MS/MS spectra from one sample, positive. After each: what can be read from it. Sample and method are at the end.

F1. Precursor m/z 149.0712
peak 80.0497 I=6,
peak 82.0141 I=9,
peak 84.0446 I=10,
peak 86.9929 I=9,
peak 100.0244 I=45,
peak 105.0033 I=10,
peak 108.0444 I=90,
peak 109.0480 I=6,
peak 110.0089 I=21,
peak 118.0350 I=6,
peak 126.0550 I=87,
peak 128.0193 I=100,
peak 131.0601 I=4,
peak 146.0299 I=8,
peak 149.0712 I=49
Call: Best ion formula, uncertain: C8H9N2O+. Much of the strong signal is not assigned to this ion. RT = 5.3 min

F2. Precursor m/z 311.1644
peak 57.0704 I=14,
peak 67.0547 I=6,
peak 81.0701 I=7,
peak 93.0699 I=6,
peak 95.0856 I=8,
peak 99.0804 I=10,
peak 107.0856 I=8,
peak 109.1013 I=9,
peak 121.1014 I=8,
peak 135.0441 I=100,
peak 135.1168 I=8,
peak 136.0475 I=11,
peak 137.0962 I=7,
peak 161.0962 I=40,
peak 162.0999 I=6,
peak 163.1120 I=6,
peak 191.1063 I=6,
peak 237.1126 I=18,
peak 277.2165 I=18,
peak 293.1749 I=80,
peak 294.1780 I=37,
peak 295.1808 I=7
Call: Tentatively Avobenzone, COc1ccc(C(=O)CC(=O)c2ccc(C(C)(C)C)cc2)cc1 (C20H22O3, [M+H]+). Much of the strong signal is not assigned to this ion. RT = 5.4 min

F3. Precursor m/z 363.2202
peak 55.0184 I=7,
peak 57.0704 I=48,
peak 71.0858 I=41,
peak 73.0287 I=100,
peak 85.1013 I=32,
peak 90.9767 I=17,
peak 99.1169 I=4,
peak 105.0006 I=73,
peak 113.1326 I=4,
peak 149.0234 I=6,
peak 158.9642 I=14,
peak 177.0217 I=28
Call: Best ion formula, uncertain: C18H35O5S+. Estimated probability 0.80. RT = 5.4 min.
Ranked candidates for C18H34O5S [M+H]+: CCCCCCCCCCCCOC(=O)CCS(=O)CCC(=O)O (in silico) (17%); other (83%)
Fragment ions: 55.0184 C3H3O+; 57.0704 C4H9+; 71.0858 C5H11+; 73.0287 C3H5O2+; 85.1013 C6H13+; 99.1169 C7H15+; 105.0006 C3H5O2S+; 113.1326 C8H17+; 177.0217 C6H9O4S+ (loss of C12H26O)

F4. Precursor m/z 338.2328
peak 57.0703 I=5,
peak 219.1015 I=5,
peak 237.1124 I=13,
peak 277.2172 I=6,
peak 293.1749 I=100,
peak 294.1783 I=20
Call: Best ion formula, uncertain: C19H32NO4+. This scan alone may not settle the call. Estimated probability 0.77. RT = 5.4 min.
Fragment ions: 57.0703 C4H9+; 237.1124 C13H17O4+ (loss of C6H15N); 277.2172 C18H29O2+ (loss of CH3NO2); 293.1749 C17H25O4+ (loss of C2H7N)

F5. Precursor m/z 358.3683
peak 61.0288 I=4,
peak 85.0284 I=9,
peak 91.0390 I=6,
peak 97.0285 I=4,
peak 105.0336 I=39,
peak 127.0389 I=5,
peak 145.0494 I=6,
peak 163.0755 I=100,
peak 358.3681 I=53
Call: Ion formula C22H48NO2+; adduct and structure open. RT = 5.4 min

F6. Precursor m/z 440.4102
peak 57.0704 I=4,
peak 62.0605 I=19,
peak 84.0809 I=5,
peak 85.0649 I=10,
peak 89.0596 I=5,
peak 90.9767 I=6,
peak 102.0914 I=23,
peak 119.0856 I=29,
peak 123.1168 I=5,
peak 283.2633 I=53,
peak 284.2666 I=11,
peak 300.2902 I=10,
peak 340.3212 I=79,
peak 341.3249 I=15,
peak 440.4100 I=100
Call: Ion C27H54NO3+, likely [M+H]+ of C27H53NO3; structure open. Estimated probability 0.86. RT = 5.5 min.
Fragment ions: 57.0704 C4H9+; 62.0605 C2H8NO+; 84.0809 C5H10N+; 85.0649 C5H9O+; 102.0914 C5H12NO+; 119.0856 C9H11+; 123.1168 C9H15+; 283.2633 C18H35O2+ (loss of C9H19NO); 300.2902 C18H38NO2+ (loss of C9H16O); 340.3212 C21H42NO2+ (loss of C6H12O); 440.4100 C27H54NO3+ (precursor)

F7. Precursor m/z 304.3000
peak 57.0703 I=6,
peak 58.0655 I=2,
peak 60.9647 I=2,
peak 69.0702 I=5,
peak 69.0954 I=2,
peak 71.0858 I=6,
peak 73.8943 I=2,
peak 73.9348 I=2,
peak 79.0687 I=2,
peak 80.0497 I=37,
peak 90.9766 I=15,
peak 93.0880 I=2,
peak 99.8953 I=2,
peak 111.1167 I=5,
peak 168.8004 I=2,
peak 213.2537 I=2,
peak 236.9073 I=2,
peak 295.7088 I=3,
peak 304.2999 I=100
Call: Likely Cetylpyridinium, CCCCCCCCCCCCCCCC[n+]1ccccc1 or a close isomer (C21H38N, [M]+). Class: Pyridines and derivatives. Estimated probability 0.89. RT = 5.5 min.
Ranked candidates for C21H38N [M]+: Cetylpyridinium, CCCCCCCCCCCCCCCC[n+]1ccccc1 (89%); other (11%)
Fragment ions: 57.0703 C4H9+; 58.0655 C3H8N+; 69.0702 C5H9+; 71.0858 C5H11+; 80.0497 C5H6N+; 111.1167 C8H15+ (loss of C13H23N); 304.2999 C21H38N+ (precursor)

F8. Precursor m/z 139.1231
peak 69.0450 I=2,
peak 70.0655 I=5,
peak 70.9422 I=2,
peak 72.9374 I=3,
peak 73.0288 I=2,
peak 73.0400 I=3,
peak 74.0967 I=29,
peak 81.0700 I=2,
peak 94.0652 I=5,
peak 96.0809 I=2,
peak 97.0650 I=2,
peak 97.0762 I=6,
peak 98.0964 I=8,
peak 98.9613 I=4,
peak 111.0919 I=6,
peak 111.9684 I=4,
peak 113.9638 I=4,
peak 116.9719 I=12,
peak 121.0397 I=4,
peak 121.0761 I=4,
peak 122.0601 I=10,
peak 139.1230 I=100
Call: Best ion formula, uncertain: C8H15N2+. Estimated probability 0.88. RT = 5.5 min.
Fragment ions: 69.0450 C3H5N2+ (loss of C5H10); 70.0655 C4H8N+ (loss of C4H7N); 74.0967 C4H12N+ (loss of C4H3N); 81.0700 C6H9+ (loss of C2H6N2); 94.0652 C6H8N+ (loss of C2H7N); 96.0809 C6H10N+ (loss of C2H5N); 97.0762 C5H9N2+ (loss of C3H6); 98.0964 C6H12N+ (loss of C2H3N); 111.0919 C6H11N2+ (loss of C2H4); 139.1230 C8H15N2+ (precursor)

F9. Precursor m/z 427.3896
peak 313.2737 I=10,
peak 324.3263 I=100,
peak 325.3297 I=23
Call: Tentatively carboxymethyl-dimethyl-[3-(octadecanoylamino)propyl]azanium, CCCCCCCCCCCCCCCCCC(=O)NCCC[N+](C)(C)CC(=O)[O-] or a related isomer (C25H50N2O3, [M+H]+). Estimated probability 0.68. RT = 5.5 min.
Ranked candidates for C25H50N2O3 [M+H]+: carboxymethyl-dimethyl-[3-(octadecanoylamino)propyl]azanium, CCCCCCCCCCCCCCCCCC(=O)NCCC[N+](C)(C)CC(=O)[O-] (68%); CC(C)CCCCCCCCCCCCCCC(=O)NCCC[N+](C)(C)CC(=O)[O-] (6%); other (26%)
Fragment ions: 313.2737 C19H37O3+ (loss of C6H14N2); 324.3263 C21H42NO+ (loss of C4H9NO2)

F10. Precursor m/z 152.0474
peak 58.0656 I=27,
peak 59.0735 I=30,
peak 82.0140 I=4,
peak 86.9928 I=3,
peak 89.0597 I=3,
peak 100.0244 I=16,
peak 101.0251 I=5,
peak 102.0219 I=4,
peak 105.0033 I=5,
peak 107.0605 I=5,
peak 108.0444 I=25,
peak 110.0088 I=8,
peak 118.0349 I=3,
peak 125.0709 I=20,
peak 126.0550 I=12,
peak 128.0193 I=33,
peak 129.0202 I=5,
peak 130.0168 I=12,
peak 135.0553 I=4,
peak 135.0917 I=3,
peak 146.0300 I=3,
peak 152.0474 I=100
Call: Best ion formula, uncertain: C6H11KNO+. This ion alone may not settle the call. RT = 5.5 min

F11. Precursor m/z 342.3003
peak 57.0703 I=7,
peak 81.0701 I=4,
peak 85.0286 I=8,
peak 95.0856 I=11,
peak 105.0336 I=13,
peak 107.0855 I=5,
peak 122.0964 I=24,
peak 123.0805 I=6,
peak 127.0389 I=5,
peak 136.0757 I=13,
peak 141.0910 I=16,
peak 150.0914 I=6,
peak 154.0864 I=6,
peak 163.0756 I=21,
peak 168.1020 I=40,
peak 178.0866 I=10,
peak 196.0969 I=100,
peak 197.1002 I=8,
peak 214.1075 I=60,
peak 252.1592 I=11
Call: Ion formula C20H40NO3+; adduct and structure open. This scan alone may not settle the call. RT = 5.5 min

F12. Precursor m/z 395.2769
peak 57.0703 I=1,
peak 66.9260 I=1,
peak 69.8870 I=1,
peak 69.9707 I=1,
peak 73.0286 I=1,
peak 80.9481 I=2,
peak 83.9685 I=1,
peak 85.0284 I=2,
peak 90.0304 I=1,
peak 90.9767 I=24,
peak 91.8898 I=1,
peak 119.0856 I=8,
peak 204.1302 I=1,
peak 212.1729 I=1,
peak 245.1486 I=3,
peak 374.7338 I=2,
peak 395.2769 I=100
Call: Best ion formula, uncertain: C21H40NaO5+. This ion alone may not settle the call. RT = 5.6 min

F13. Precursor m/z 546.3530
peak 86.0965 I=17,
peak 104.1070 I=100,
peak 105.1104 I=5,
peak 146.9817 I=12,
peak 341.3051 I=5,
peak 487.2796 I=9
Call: Ion C26H54NNaO7P+, likely [M+Na]+ of C26H54NO7P; structure open. Class: Glycerophospholipids. Estimated probability 0.98. RT = 5.6 min.
Fragment ions: 86.0965 C5H12N+; 104.1070 C5H14NO+; 146.9817 C2H5NaO4P+; 341.3051 C21H41O3+; 487.2796 C23H45NaO7P+ (loss of C3H9N)

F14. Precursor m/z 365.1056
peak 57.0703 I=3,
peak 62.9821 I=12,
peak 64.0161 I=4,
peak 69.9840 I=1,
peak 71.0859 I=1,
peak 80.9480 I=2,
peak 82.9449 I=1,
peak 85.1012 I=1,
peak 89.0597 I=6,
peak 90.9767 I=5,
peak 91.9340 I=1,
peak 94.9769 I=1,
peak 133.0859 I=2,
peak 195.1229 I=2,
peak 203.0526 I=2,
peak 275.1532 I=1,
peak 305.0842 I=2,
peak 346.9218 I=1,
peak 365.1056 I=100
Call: Ion C12H22NaO11+, likely [M+Na]+ of C12H22O11; structure open. This scan alone may not settle the call. Estimated probability 0.71. RT = 5.6 min.
Fragment ions: 57.0703 C4H9+; 71.0859 C5H11+; 85.1012 C6H13+; 89.0597 C4H9O2+; 133.0859 C6H13O3+; 195.1229 C8H19O5+ (loss of C4H3NaO6); 203.0526 C6H12NaO6+ (loss of C6H10O5); 305.0842 C10H18NaO9+ (loss of C2H4O2); 365.1056 C12H22NaO11+ (precursor)

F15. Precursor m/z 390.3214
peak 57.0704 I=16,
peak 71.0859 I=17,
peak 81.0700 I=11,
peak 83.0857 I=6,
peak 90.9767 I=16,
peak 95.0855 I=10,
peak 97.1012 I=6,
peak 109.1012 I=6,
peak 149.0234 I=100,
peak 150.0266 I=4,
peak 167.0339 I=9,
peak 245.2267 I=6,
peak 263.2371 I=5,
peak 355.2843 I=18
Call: Ion C21H44NO5+, likely [M+NH4]+ of C21H40O5; structure open. RT = 5.6 min

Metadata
Sample origin: Homo sapiens
Acquired on: Q Exactive
Material: human milk
